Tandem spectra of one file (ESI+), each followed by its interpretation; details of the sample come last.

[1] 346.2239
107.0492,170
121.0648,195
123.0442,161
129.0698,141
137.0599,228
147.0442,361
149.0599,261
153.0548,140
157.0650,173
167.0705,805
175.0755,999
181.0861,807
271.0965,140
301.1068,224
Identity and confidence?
Likely calcium adduct ion: CaC12H35N4O3Na+. Estimated probability 0.60. Observed at 1.8 min.

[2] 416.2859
87.0442,69 C4H7O2+
89.0598,999 C4H9O2+
90.0631,41
103.0390,122 C4H7O3+
133.0860,829 C6H13O3+
134.0894,51
177.1123,268 C8H17O4+
231.0606,566
283.1743,41 C12H27O7+ (loss of C6H15NO2)
371.2281,393 C16H35O9+ (loss of C2H7N)
372.2309,90
416.2851,78 C18H42NO9+ precursor
Which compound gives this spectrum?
C18H42NO9+; most likely C18H38O9 as [M+NH4]+. No structure assigned. Class: Organooxygen compounds. Estimated probability 0.83. Observed at 1.8 min.
Ranked candidates for C18H38O9 [M+NH4]+: 0.41 3,6,9,12,15,18,21,24-octaoxahexacosan-1-ol, CCOCCOCCOCCOCCOCCOCCOCCOCCO; 0.59 something else

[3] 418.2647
87.0442,999 C4H7O2+
89.0598,862 C4H9O2+
90.0631,219
91.0639,113
95.0491,106 C6H7O+
113.0599,119 C6H9O2+
131.0704,160 C6H11O3+
133.0860,451 C6H13O3+
134.0895,114
135.0904,85
167.0703,78 C9H11O3+
175.0964,102 C8H15O4+
216.1235,140 C10H18NO4+
217.1271,132
Which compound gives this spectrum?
C17H40NO10+; most likely C17H36O10 as [M+NH4]+. No structure assigned. A better scan would help confirm this. Estimated probability 0.72. Observed at 1.8 min.
Ranked candidates for C17H36O10 [M+NH4]+: 0.12 COC(O)COCCOCCOCCOCCOCCOCCOCCO; 0.88 something else

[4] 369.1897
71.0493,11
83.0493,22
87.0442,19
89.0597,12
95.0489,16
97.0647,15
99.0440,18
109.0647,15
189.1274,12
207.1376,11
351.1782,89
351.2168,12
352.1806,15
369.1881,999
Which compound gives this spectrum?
Ranked ion formulas (unconfirmed): C17H30NaO7+ 0.54; C13H30N4O6P+ 0.08. Top candidate: [M+Na]+ of C17H30O7. Under C17H30NaO7+: fragment formulas: 351.1782 C17H28NaO6+, 207.1376 C13H19O2+, 189.1274 C13H17O+, 109.0647 C7H9O+, 99.0440 C5H7O2+, 97.0647 C6H9O+, 95.0489 C6H7O+, 89.0597 C4H9O2+, 87.0442 C4H7O2+, 83.0493 C5H7O+, 71.0493 C4H7O+. Precursor loses H2O to 351.1782, C6H10O5 to 207.1376, C6H12O6 to 189.1274. Observed at 1.8 min.

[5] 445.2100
87.0441,287 C4H7O2+
89.0598,477 C4H9O2+
102.0914,162
103.0390,453 C4H7O3+
111.0441,158 C6H7O2+
131.0704,86 C6H11O3+
133.0860,295 C6H13O3+
147.0655,78 C6H11O4+
175.0755,104 C11H11O2+
193.0860,180 C11H13O3+
217.1228,79 C14H17O2+
247.1329,209 C15H19O3+ (loss of C6H14O7)
265.1432,999 C15H21O4+ (loss of C6H12O6)
266.1464,171
Which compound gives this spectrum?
[M+H]+ of C21H32O10; a weak lead is dihydrophaseic acid 4-O-glucoside, CC(C=CC1(O)C2(C)COC1(C)CC(OC1OC(CO)C(O)C(O)C1O)C2)=CC(=O)O or something close to it. Estimated probability 0.57. Observed at 1.8 min.
Ranked candidates for C21H32O10 [M+H]+: 0.27 dihydrophaseic acid 4-O-glucoside, CC(C=CC1(O)C2(C)COC1(C)CC(OC1OC(CO)C(O)C(O)C1O)C2)=CC(=O)O; 0.73 something else

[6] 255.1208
95.0493,87 C6H7O+ (loss of C5H13NaO4)
99.0441,151 C5H7O2+ (loss of C6H13NaO3)
109.0649,127 C7H9O+ (loss of C4H11NaO4)
111.0806,97 C7H11O+ (loss of C4H9NaO4)
125.0599,87 C7H9O2+ (loss of C4H11NaO3)
149.0962,74 C10H13O+ (loss of CH7NaO4)
169.0861,84 C9H13O3+ (loss of C2H7NaO2)
177.0912,77 C11H13O2+ (loss of H7NaO3)
191.1067,77
195.0995,999 C9H16NaO3+ (loss of C2H4O2)
196.1031,108
219.1021,76
237.1124,85
255.1203,693 C11H20NaO5+ precursor
Which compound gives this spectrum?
Ion formula probably C11H20NaO5+. Estimated probability 0.74. Observed at 1.9 min.

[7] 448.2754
73.0287,45 C3H5O2+
87.0442,999 C4H7O2+
89.0598,222 C4H9O2+
95.0491,43 C6H7O+
113.0598,133 C6H9O2+
131.0704,138 C6H11O3+
133.0860,109 C6H13O3+
175.0966,42 C8H15O4+
What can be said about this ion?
Ion formula probably C18H42NO11+. Estimated probability 0.66. Observed at 1.8 min.

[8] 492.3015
73.0287,53 C3H5O2+
87.0442,999 C4H7O2+
89.0598,293 C4H9O2+
95.0493,41 C6H7O+
113.0598,170 C6H9O2+
131.0705,123 C6H11O3+
133.0861,161 C6H13O3+
157.0863,42 C8H13O3+
175.0967,50 C8H15O4+
Best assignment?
[M+NH4]+ of C20H42O12; a weak lead is OCCOCCOCCOCCOCCOOCCOCCOCCOCCOCCO or something close to it. Class: Organooxygen compounds. Estimated probability 0.52. Observed at 1.8 min.
Ranked candidates for C20H42O12 [M+NH4]+: 0.20 OCCOCCOCCOCCOCCOOCCOCCOCCOCCOCCO; 0.80 something else

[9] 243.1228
81.0701,197 C6H9+ (loss of C6H10O5)
95.0492,776 C6H7O+ (loss of C6H12O4)
95.0856,279 C7H11+ (loss of C5H8O5)
99.0441,383 C5H7O2+ (loss of C7H12O3)
107.0856,226 C8H11+ (loss of C4H8O5)
109.0649,246 C7H9O+ (loss of C5H10O4)
123.0805,999
125.0961,252
141.0911,231 C8H13O2+ (loss of C4H6O3)
149.0963,510 C10H13O+ (loss of C2H6O4)
151.0755,298 C9H11O2+ (loss of C3H8O3)
153.0911,355 C9H13O2+ (loss of C3H6O3)
207.1381,474
243.1229,174 C12H19O5+ precursor
Best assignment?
C12H19O5+; most likely C12H18O5 as [M+H]+. No structure assigned. Estimated probability 0.87. Observed at 1.8 min.

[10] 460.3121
87.0442,106 C4H7O2+
89.0598,999 C4H9O2+
90.0632,45
99.0443,45 C5H7O2+
103.0390,203 C4H7O3+
133.0861,740 C6H13O3+
134.0895,48
177.1122,233 C8H17O4+
221.1386,50 C10H21O5+
415.2540,223 C18H39O10+ (loss of C2H7N)
416.2552,50
460.3145,55 C20H46NO10+ precursor
What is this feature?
Tentatively PEG-10EO, CCOCCOCCOCCOCCOCCOCCOCCOCCOCCO (C20H42O10, [M+NH4]+). Class: Organooxygen compounds. Estimated probability 0.54. Observed at 1.9 min.
Ranked candidates for C20H42O10 [M+NH4]+: 0.54 PEG-10EO, CCOCCOCCOCCOCCOCCOCCOCCOCCOCCO; 0.46 something else

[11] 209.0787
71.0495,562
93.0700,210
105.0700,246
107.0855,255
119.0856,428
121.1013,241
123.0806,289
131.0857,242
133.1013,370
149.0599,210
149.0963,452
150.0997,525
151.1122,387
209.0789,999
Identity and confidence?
Low-mass fragments fit 107.0855 C8H11+, 93.0700 C7H9+, 71.0495 C4H7O+. Observed at 1.8 min.

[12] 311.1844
71.0494,485 C4H7O+
83.0493,486 C5H7O+
87.0442,558 C4H7O2+
89.0598,489 C4H9O2+
99.0441,454 C5H7O2+
107.0856,552 C8H11+
109.0649,458 C7H9O+
123.0805,462
125.0599,611 C7H9O2+ (loss of C8H19NaO3)
125.0963,725
181.0860,489
209.1176,947 C12H17O3+ (loss of C3H11NaO2)
293.1367,427
311.1833,999 C15H28NaO5+ precursor
Best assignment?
Ion formula probably C15H28NaO5+. Another ion of the same compound would help confirm this. Estimated probability 0.59. Observed at 1.8 min.

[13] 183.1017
74.0603,636
93.0700,141 C7H9+ (loss of C3H6O3)
95.0492,137 C6H7O+ (loss of C4H8O2)
95.0856,216 C7H11+ (loss of C3H4O3)
99.0441,999 C5H7O2+ (loss of C5H8O)
119.0857,191 C9H11+ (loss of CH2O2 + H2O)
123.0805,578
125.0598,172 C7H9O2+ (loss of C3H6O)
127.0754,176 C7H11O2+ (loss of C3H4O)
137.0962,228 C9H13O+ (loss of CH2O2)
147.0805,141 C10H11O+ (loss of 2 H2O)
155.1068,207 C9H15O2+ (loss of CO)
165.0912,295 C10H13O2+ (loss of H2O)
183.1018,425 C10H15O3+ precursor
What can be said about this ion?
C10H15O3+; most likely C10H14O3 as [M+H]+. No structure assigned. Estimated probability 0.89. Observed at 1.8 min.

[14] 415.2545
73.0287,56 C3H5O2+
81.0701,65 C6H9+
84.0809,43
87.0442,64 C4H7O2+
89.0598,999 C4H9O2+ (*CCOCCO)
99.0441,442 C5H7O2+
117.0547,62 C5H9O3+
123.1169,215 C9H15+
133.0861,522 C6H13O3+ (*CCOCCOCCO)
145.0497,105 C6H9O4+
159.0655,84 C7H11O4+
177.1124,102 C8H17O4+ (*CCOCCOCCOCCO)
202.1075,460
216.1234,315
Best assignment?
[M+H]+ of C18H38O10, probably Nonaethylene glycol, OCCOCCOCCOCCOCCOCCOCCOCCOCCO. Estimated probability 0.76. Observed at 1.9 min.
Ranked candidates for C18H38O10 [M+H]+: 0.76 Nonaethylene glycol, OCCOCCOCCOCCOCCOCCOCCOCCOCCO; 0.24 something else

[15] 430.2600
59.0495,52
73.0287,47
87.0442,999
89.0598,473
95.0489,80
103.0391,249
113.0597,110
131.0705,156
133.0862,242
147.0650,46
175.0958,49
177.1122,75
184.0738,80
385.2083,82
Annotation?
Likely magnesium adduct ion: MgC16H39N4O6Na+. Estimated probability 0.55. Observed at 1.8 min.

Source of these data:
Source: Homo sapiens
Instrument: Q Exactive
Study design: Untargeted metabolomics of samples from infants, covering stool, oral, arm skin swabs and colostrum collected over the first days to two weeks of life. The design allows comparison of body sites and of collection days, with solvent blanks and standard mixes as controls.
Material: colostrum
Time: day 7
Extract: ethanol-water (9:1)
Method: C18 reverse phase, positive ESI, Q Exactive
Tags: SEED, untargeted metabolomics, fecal
Accession: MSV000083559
